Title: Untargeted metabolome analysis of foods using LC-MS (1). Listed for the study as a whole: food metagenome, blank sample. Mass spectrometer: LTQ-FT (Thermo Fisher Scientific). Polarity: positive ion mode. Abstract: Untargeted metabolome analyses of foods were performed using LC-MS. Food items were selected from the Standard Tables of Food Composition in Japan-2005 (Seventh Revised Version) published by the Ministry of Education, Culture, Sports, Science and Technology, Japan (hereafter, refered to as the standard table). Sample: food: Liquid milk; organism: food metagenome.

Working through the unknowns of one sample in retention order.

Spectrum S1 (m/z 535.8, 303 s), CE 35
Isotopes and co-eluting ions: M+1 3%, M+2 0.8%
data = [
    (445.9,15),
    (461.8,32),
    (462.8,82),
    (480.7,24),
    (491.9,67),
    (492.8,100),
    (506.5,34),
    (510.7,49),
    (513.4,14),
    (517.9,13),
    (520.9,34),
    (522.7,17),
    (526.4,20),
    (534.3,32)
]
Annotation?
Likely inorganic or metal-containing ion.

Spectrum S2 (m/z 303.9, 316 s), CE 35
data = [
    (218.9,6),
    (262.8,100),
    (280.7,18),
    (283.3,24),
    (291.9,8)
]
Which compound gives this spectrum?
Likely inorganic or metal-containing ion. The spectrum may be mixed.

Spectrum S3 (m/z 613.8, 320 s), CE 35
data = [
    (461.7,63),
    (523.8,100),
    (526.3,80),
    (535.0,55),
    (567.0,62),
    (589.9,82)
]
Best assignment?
Likely inorganic or metal-containing ion.

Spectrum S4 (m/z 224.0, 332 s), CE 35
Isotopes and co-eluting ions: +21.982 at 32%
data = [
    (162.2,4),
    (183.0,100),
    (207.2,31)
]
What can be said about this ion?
Likely inorganic or metal-containing ion. This scan alone may not settle the call.

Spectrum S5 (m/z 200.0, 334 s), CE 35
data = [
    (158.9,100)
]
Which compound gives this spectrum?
Likely inorganic or metal-containing ion. The spectrum may be mixed.

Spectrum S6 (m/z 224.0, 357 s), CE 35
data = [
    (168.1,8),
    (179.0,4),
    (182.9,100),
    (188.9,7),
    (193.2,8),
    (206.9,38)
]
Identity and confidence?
Likely inorganic or metal-containing ion. The spectrum may be mixed.

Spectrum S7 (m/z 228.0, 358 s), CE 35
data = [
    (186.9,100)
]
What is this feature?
Likely inorganic or metal-containing ion.

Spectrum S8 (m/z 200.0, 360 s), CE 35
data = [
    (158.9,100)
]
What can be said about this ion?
Likely inorganic or metal-containing ion.

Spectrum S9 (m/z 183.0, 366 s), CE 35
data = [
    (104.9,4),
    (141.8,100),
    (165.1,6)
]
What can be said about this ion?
Likely inorganic or metal-containing ion.

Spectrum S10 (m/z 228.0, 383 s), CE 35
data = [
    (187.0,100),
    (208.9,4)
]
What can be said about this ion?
Likely inorganic or metal-containing ion.

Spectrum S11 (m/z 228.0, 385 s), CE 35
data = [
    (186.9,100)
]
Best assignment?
Likely inorganic or metal-containing ion.

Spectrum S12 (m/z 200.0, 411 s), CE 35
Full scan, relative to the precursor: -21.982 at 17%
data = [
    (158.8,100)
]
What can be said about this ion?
Likely inorganic or metal-containing ion. This scan alone may not settle the call.

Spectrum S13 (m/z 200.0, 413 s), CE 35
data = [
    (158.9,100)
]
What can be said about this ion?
Likely inorganic or metal-containing ion.

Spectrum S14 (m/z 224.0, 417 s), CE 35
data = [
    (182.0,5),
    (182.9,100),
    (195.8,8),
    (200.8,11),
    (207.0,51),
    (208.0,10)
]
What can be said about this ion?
Likely inorganic or metal-containing ion. The spectrum may be mixed.

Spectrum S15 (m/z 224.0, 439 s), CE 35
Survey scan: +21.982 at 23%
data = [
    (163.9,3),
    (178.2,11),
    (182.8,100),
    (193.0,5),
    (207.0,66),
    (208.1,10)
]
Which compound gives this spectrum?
Likely inorganic or metal-containing ion. This scan alone may not settle the call.

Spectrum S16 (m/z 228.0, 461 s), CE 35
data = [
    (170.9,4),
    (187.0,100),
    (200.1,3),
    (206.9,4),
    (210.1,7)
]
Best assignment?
Likely inorganic or metal-containing ion. This scan alone may not settle the call.

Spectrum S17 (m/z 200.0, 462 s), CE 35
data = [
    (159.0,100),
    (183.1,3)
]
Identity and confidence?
Likely inorganic or metal-containing ion.

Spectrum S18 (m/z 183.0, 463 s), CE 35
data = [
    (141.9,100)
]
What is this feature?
Likely inorganic or metal-containing ion.

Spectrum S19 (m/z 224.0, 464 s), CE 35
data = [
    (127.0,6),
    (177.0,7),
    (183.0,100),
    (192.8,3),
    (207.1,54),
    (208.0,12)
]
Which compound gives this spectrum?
Likely inorganic or metal-containing ion. The spectrum may be mixed.

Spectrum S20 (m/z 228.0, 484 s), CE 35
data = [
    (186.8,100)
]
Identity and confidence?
Likely inorganic or metal-containing ion. This scan alone may not settle the call.

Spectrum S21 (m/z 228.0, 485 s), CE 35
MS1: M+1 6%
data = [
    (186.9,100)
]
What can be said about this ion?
Likely inorganic or metal-containing ion. This scan alone may not settle the call.

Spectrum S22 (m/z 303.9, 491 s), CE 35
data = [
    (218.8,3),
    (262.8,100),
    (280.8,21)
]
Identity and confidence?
Likely inorganic or metal-containing ion.

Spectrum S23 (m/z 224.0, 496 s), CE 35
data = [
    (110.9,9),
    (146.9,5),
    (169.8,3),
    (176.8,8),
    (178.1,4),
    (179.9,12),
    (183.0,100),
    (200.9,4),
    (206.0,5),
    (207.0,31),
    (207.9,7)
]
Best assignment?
Likely inorganic or metal-containing ion.

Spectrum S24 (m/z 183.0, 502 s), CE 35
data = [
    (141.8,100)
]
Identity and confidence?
Likely inorganic or metal-containing ion.

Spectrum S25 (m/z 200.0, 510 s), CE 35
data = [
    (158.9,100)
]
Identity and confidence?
Likely inorganic or metal-containing ion.

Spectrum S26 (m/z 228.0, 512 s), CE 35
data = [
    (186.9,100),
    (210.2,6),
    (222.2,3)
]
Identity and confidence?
Likely inorganic or metal-containing ion.

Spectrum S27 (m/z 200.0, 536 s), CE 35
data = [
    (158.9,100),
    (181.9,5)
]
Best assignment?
Likely inorganic or metal-containing ion. The spectrum may be mixed.

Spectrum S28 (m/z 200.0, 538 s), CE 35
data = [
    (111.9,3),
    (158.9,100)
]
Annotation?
Likely inorganic or metal-containing ion.

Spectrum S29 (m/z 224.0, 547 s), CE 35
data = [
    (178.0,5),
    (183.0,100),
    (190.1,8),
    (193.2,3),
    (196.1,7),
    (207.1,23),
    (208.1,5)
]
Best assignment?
Likely inorganic or metal-containing ion. This scan alone may not settle the call.
